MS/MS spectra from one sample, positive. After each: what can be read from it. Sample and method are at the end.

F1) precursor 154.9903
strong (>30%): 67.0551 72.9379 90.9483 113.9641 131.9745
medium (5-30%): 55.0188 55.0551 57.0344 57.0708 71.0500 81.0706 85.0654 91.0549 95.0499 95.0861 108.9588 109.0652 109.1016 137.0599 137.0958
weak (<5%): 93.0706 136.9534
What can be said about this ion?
Likely iron adduct ion: FeC4H7N2O+. Observed at 74 s.

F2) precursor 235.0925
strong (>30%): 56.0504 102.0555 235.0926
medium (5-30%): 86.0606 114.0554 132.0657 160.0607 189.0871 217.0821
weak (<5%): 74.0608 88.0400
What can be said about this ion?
Likely Ethylenediaminetriacetic acid, O=C(O)CNCCN(CC(=O)O)CC(=O)O (C8H14N2O6, [M+H]+). Observed at 76 s.
Chance of each structure for C8H14N2O6 [M+H]+: Ethylenediaminetriacetic acid, O=C(O)CNCCN(CC(=O)O)CC(=O)O 71%; other 29%
Peaks: 235.0926 C8H15N2O6+ (precursor); 217.0821 C8H13N2O5+; 189.0871 C7H13N2O4+; 160.0607 C6H10NO4+ (piece *CCN(CC(=O)O)CC(=O)O); 132.0657 C5H10NO3+; 114.0554 C5H8NO2+; 102.0555 C4H8NO2+ (piece *CCNCC(=O)O); 88.0400 C3H6NO2+; 86.0606 C4H8NO+; 74.0608 C3H8NO+; 56.0504 C3H6N+

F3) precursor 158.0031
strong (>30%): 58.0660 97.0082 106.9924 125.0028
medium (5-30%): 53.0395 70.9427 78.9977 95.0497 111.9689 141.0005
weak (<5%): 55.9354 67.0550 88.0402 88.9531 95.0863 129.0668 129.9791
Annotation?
No annotation. Observed at 76 s.

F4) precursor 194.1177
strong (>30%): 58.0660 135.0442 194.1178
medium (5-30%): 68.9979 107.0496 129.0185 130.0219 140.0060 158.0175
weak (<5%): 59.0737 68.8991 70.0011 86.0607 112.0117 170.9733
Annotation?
Best ion formula, uncertain: C11H16NO2+. This spectrum alone may not be enough to confirm it. Observed at 77 s.
Peaks: 194.1178 C11H16NO2+ (precursor); 135.0442 C8H7O2+; 107.0496 C7H7O+; 86.0607 C4H8NO+; 68.9979 C3HO2+; 58.0660 C3H8N+

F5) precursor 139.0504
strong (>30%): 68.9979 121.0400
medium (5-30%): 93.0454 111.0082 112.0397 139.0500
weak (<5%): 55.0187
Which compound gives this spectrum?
[M+H]+ of C6H6N2O2; best candidate, uncertain: Urocanic acid, O=C(O)C=Cc1cnc[nH]1. Observed at 78 s.
Chance of each structure for C6H6N2O2 [M+H]+: Urocanic acid, O=C(O)C=Cc1cnc[nH]1 68%; 2-(1H-pyrimidin-6-ylidene)acetic acid, O=C(O)C=C1C=CN=CN1 8%; other 24%
Peaks: 139.0500 C6H7N2O2+ (precursor); 121.0400 C6H5N2O+; 112.0397 C5H6NO2+; 93.0454 C5H5N2+; 68.9979 C3HO2+

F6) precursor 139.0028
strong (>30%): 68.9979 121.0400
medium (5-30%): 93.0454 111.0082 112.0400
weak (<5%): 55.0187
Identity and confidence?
Best ion formula, uncertain: C6H3O4+. Possibly formed in the source. Some main peaks are unassigned, so the spectrum may be mixed. Observed at 79 s.

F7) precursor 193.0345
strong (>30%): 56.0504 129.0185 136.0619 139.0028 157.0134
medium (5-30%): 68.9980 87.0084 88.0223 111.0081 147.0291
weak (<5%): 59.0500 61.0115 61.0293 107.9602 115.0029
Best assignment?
Likely Citric acid, O=C(O)CC(O)(CC(=O)O)C(=O)O (C6H8O7, [M+H]+). Observed at 79 s.
Chance of each structure for C6H8O7 [M+H]+: Citric acid, O=C(O)CC(O)(CC(=O)O)C(=O)O 72%; 2-[(3R)-3,5,5-trihydroxy-2-oxooxolan-3-yl]acetic acid, O=C(O)CC1(O)CC(O)(O)OC1=O 9%; 2-(dioxiran-3-ylmethyl)-2-hydroxybutanedioic acid, O=C(O)CC(O)(CC1OO1)C(=O)O 9%; other 10%
Peaks: 157.0134 C6H5O5+; 147.0291 C5H7O5+; 129.0185 C5H5O4+; 115.0029 C4H3O4+; 111.0081 C5H3O3+; 87.0084 C3H3O3+; 68.9980 C3HO2+; 59.0500 C3H7O+

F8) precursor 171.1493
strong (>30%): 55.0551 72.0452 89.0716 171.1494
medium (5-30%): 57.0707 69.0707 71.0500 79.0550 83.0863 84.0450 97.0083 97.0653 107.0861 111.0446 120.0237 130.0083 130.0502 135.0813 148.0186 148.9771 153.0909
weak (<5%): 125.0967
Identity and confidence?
Likely formula C9H18N2O ([M+H]+, ion C9H19N2O+). Observed at 81 s.
Chance of each structure for C9H18N2O [M+H]+: 3-Cyclohexyl-1,1-dimethylurea, CN(C)C(=O)NC1CCCCC1 37%; other 63%
Peaks: 171.1494 C9H19N2O+ (precursor); 125.0967 C8H13O+; 107.0861 C8H11+; 97.0653 C6H9O+; 89.0716 C3H9N2O+; 84.0450 C4H6NO+; 83.0863 C6H11+; 79.0550 C6H7+; 72.0452 C3H6NO+; 71.0500 C4H7O+; 69.0707 C5H9+; 57.0707 C4H9+; 55.0551 C4H7+

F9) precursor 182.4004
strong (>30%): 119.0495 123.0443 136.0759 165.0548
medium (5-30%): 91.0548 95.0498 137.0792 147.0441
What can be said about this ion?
Unassigned. Observed at 86 s.

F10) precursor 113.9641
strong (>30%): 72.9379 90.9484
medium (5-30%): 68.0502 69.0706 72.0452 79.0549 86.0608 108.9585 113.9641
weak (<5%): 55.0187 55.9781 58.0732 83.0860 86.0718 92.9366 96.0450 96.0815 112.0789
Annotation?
Likely iron adduct ion: FeC2H4NO+. Observed at 86 s.

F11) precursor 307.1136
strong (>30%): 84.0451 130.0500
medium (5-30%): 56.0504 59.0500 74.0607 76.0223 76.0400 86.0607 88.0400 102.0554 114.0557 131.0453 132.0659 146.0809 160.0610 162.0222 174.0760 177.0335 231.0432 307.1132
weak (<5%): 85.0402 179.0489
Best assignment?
Likely formula C11H18N2O8 ([M+H]+, ion C11H19N2O8+). Observed at 90 s.
Chance of each structure for C11H18N2O8 [M+H]+: CC(CN(CC(=O)O)CC(=O)O)N(CC(=O)O)CC(=O)O 20%; CC(C(=O)O)N(CCN(CC(=O)O)CC(=O)O)CC(=O)O 4%; other 76%
Peaks: 307.1132 C11H19N2O8+ (precursor); 174.0760 C7H12NO4+; 160.0610 C6H10NO4+; 146.0809 C6H12NO3+; 132.0659 C5H10NO3+; 131.0453 C4H7N2O3+; 130.0500 C5H8NO3+; 114.0557 C5H8NO2+; 102.0554 C4H8NO2+; 88.0400 C3H6NO2+; 86.0607 C4H8NO+; 85.0402 C3H5N2O+; 84.0451 C4H6NO+; 76.0400 C2H6NO2+; 74.0607 C3H8NO+; 59.0500 C3H7O+; 56.0504 C3H6N+

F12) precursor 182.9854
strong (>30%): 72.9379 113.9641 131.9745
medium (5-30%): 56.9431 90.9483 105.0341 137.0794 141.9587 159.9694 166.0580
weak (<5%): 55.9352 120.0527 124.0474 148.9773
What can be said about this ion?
Reads as inorganic or metal-containing ion. Observed at 90 s.

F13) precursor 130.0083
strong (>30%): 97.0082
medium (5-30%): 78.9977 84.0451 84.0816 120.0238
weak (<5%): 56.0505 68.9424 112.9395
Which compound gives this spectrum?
Likely aluminium adduct ion: AlC3H5NO3+. Observed at 91 s.

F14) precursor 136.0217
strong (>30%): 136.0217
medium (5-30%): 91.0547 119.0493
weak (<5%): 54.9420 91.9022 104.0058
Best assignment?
Best ion formula, uncertain: C7H6NS+. Observed at 91 s.

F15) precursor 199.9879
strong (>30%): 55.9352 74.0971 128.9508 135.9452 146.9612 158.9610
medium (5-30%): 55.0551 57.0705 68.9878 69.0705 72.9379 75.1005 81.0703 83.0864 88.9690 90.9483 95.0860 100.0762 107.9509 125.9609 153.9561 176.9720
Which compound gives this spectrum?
Reads as inorganic or metal-containing ion. Observed at 94 s.

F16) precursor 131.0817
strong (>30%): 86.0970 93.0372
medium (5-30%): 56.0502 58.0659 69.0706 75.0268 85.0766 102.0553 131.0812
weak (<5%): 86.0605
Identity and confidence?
Ion formula C5H11N2O2+; adduct and structure open. This scan alone may not settle the call. Some main peaks are unassigned, so the spectrum may be mixed. Observed at 94 s.

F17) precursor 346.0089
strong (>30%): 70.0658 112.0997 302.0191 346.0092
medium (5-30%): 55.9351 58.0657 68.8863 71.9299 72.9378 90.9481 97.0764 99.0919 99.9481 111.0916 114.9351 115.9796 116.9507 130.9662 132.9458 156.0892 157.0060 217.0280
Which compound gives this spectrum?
Likely iron adduct ion: FeC10H14N2O8+. Observed at 97 s.

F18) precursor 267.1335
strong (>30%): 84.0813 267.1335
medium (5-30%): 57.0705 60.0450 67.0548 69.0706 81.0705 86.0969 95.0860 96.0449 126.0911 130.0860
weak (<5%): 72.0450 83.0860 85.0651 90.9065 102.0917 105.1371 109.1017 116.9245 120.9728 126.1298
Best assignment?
Likely formula C13H18N2O4 ([M+H]+, ion C13H19N2O4+). Likely class: Carboxylic acids and derivatives. Observed at 100 s.
Chance of each structure for C13H18N2O4 [M+H]+: CC(=O)NC(CCCCn1ccc(=O)cc1)C(=O)O (in silico) 12%; CC(=O)NC(CCCC[n+]1cccc(O)c1)C(=O)[O-] (in silico) 3%; other 85%
Peaks: 267.1335 C13H19N2O4+ (precursor); 130.0860 C6H12NO2+; 126.0911 C7H12NO+; 109.1017 C8H13+; 102.0917 C5H12NO+; 96.0449 C5H6NO+; 95.0860 C7H11+; 86.0969 C5H12N+; 85.0651 C5H9O+; 84.0813 C5H10N+; 81.0705 C6H9+; 72.0450 C3H6NO+; 69.0706 C5H9+; 67.0548 C5H7+; 60.0450 C2H6NO+; 57.0705 C4H9+

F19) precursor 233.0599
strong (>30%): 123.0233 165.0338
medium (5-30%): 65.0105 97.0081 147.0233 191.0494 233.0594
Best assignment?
Tentative formulas, best first: C16H9O2+ (82% of fragment height); C8H13N2O4S+ (89% of fragment height). Precursor loses C2H2O to 191.0494. Observed at 102 s.

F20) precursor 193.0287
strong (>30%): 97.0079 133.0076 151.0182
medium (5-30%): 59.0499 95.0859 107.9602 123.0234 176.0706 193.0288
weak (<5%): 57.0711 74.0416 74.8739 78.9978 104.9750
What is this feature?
Precursor loses C2H2O to 151.0182, C2H4O2 to 133.0076. Observed at 103 s.

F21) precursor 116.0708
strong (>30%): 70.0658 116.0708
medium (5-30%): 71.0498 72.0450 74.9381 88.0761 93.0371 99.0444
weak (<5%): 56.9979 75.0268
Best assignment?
[M+H]+ of C5H9NO2; best candidate, uncertain: Proline, O=C(O)C1CCCN1. Observed at 103 s.
Chance of each structure for C5H9NO2 [M+H]+: Proline, O=C(O)C1CCCN1 63%; other 37%
Peaks: 116.0708 C5H10NO2+ (precursor); 99.0444 C5H7O2+; 88.0761 C4H10NO+; 72.0450 C3H6NO+; 71.0498 C4H7O+; 70.0658 C4H8N+

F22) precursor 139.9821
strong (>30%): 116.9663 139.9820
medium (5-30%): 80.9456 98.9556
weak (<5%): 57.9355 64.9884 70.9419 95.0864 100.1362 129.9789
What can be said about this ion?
Reads as inorganic or metal-containing ion. Observed at 104 s.

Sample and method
Acquired on: Q Exactive
Preparation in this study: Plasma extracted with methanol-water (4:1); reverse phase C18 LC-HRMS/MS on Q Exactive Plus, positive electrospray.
Method: C18 positive, Q Exactive Plus
Run type: pooled QC
Title: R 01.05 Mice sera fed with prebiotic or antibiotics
